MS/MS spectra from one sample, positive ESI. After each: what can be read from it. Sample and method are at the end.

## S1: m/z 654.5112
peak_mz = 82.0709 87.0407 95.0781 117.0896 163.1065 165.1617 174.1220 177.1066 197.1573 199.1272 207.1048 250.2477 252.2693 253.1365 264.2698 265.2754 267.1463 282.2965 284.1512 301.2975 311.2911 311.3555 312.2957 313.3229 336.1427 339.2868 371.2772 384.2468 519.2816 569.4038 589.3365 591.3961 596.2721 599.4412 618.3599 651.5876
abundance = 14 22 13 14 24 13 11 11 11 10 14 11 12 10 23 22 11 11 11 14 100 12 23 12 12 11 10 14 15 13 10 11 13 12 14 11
Best ion formula, uncertain: C34H72NO10+. This scan alone may not settle the call. Much of the strong signal is not assigned to this ion. Observed at 9.5 min.

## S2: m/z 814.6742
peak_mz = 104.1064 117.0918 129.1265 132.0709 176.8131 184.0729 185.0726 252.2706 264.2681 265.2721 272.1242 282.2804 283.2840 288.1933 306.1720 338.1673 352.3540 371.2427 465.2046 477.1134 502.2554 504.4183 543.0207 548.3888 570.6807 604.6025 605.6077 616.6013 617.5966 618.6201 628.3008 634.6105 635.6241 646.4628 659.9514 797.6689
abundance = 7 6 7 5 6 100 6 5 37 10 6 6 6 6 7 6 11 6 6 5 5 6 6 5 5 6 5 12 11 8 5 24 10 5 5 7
Neutral losses: C6H12O6 to 634.6105. Fragments with one fitting formula: 104.1064 C5H14NO+. No confident formula. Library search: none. Observed at 9.7 min.

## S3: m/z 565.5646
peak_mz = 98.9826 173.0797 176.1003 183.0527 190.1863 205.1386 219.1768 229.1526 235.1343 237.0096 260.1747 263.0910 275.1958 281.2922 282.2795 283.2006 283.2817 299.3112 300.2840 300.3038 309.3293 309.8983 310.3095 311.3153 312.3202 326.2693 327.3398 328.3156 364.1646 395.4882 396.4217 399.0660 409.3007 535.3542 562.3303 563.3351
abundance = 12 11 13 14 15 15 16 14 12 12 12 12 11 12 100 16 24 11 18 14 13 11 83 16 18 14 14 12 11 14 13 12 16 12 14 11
The ion is C36H73N2O2+. This scan alone may not settle the call. Much of the strong signal is not assigned to this ion. Observed at 10.1 min.

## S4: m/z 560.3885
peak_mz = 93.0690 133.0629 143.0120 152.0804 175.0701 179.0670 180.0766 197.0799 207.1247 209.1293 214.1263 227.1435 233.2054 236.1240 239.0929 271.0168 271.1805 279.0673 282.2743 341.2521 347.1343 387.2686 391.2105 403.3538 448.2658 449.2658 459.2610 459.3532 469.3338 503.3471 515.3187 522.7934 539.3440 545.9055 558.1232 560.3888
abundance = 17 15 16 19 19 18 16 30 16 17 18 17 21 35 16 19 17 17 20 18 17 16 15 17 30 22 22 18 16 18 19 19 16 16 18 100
Best ion formula, uncertain: C31H55NNaO6+. This scan alone may not settle the call. Observed at 9.6 min.

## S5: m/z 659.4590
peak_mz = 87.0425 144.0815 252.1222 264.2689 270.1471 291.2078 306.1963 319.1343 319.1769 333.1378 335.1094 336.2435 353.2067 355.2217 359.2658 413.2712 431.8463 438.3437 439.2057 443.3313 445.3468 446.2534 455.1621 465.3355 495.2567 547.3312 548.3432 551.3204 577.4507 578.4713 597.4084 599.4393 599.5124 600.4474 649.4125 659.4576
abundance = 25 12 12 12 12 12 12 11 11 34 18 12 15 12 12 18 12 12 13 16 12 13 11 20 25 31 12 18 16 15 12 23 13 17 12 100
Neutral losses: C2H4O2 to 599.4393. Ion C36H64N2NaO7+, likely [M+Na]+ of C36H64N2O7; structure open. Class: Carboxylic acids and derivatives. This scan alone may not settle the call. Observed at 9.7 min.

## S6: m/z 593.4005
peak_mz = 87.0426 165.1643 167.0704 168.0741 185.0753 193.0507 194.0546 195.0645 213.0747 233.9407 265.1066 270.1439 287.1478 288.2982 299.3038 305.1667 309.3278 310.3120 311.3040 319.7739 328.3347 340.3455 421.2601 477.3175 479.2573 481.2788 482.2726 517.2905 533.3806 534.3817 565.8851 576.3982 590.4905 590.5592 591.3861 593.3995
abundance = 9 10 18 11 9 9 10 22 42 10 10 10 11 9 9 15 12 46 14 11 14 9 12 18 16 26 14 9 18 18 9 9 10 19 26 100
Neutral losses: C2H4O2 to 533.3806. The ion is C32H58NaO8+. This scan alone may not settle the call. Observed at 10.1 min.

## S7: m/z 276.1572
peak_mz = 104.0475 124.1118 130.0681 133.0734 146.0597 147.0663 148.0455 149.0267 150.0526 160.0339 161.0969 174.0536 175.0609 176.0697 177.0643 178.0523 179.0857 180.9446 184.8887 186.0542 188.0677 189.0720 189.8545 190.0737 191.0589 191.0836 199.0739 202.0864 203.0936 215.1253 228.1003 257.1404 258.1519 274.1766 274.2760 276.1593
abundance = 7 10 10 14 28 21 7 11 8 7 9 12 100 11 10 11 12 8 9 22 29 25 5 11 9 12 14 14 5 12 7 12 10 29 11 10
The ion is C16H22NO3+. This scan alone may not settle the call. Much of the strong signal is not assigned to this ion. Observed at 9.5 min.

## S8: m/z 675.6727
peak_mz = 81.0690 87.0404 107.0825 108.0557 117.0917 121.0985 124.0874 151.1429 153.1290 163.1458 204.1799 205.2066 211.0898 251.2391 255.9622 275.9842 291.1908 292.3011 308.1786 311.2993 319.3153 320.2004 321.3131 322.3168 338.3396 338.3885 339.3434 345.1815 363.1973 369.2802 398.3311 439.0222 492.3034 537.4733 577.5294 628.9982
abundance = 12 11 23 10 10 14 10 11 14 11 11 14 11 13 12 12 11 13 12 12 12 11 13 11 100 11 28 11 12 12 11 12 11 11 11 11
Best ion formula, uncertain: C44H87N2O2+. This scan alone may not settle the call. Observed at 9.9 min.

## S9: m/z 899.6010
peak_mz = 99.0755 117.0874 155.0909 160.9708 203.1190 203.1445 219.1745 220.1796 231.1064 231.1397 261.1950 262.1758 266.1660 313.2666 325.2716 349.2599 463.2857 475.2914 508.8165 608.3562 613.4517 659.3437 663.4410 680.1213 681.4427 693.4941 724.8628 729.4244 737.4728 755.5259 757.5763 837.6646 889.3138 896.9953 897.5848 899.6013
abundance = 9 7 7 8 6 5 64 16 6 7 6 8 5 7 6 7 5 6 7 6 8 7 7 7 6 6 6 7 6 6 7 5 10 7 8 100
Best ion formula, uncertain: C56H83O9+. This ion alone may not settle the call. Observed at 10.1 min.

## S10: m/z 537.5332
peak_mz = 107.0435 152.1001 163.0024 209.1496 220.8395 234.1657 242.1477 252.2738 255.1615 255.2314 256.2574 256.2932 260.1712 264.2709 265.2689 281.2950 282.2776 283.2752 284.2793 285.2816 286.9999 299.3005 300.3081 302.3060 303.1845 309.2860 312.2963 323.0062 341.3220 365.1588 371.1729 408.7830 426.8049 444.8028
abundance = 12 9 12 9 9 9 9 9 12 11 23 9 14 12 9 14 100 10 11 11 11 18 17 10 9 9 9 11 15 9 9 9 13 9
Best ion formula, uncertain: C34H69N2O2+. This scan alone may not settle the call. Observed at 10.2 min.

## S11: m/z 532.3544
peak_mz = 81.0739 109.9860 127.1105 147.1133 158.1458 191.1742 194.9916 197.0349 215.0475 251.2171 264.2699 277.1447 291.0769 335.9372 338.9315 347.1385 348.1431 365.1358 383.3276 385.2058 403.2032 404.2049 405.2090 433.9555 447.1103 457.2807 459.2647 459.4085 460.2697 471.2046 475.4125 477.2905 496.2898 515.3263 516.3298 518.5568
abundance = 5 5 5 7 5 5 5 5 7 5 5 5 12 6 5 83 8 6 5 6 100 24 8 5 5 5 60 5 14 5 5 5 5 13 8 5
Neutral losses: NH3 to 515.3263. Best ion formula, uncertain: C33H46N3O3+. This scan alone may not settle the call. Observed at 9.6 min.

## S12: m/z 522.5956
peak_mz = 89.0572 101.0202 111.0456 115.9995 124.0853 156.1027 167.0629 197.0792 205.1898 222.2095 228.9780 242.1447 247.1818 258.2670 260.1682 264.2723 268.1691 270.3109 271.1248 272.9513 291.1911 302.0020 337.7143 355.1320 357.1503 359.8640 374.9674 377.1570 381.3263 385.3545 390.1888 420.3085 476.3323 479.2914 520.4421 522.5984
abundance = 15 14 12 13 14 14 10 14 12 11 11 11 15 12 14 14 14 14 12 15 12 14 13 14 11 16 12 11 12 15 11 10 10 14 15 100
Best ion formula, uncertain: C36H76N+. This scan alone may not settle the call. Much of the strong signal is not assigned to this ion. Observed at 10.0 min.

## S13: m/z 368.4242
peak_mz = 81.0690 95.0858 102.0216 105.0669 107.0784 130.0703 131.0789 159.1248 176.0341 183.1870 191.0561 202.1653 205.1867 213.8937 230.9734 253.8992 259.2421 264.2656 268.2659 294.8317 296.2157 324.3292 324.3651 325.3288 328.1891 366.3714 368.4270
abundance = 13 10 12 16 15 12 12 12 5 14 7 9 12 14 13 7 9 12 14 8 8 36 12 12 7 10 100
Best ion formula, uncertain: C25H54N+. This scan alone may not settle the call. Much of the strong signal is not assigned to this ion. Observed at 9.4 min.

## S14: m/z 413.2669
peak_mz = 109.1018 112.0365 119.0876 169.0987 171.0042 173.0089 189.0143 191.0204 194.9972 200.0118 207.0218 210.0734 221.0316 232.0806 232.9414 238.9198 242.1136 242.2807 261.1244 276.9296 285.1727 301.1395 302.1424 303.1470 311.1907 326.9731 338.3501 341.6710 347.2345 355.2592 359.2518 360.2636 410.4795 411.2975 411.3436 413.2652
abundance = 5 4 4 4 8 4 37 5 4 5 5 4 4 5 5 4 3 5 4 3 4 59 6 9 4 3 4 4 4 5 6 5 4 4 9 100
[M+Na]+ of C24H38O4; a weak lead is Dioctyl Phthalate, CCCCCCCCOC(=O)c1ccccc1C(=O)OCCCCCCCC or something close to it. Observed at 9.8 min.
Candidates for C24H38O4 [M+Na]+, with the chance of each: 34% Dioctyl Phthalate, CCCCCCCCOC(=O)c1ccccc1C(=O)OCCCCCCCC; 25% Diisooctyl phthalate, CC(C)CCCCCOC(=O)c1ccccc1C(=O)OCCCCCC(C)C; 4% CCCCCCC(C)OC(=O)c1ccccc1C(=O)OC(C)CCCCCC; 37% something else

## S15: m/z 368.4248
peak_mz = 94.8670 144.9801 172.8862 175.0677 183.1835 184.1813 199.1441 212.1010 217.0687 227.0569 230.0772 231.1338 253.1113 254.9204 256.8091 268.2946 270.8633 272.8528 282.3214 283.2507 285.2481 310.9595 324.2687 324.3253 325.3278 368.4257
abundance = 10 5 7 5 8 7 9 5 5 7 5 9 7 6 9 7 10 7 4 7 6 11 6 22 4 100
Best ion formula, uncertain: C25H54N+. This scan alone may not settle the call. Observed at 10.0 min.

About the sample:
Source given for the study: Homo sapiens
Instrument: maXis
Preparation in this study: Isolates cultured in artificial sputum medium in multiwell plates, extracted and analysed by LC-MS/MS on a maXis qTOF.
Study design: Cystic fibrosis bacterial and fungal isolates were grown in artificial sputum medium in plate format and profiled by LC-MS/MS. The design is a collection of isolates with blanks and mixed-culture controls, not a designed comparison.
Medium: artificial sputum medium
Material: culture
Data set: CF Strains ASM Media
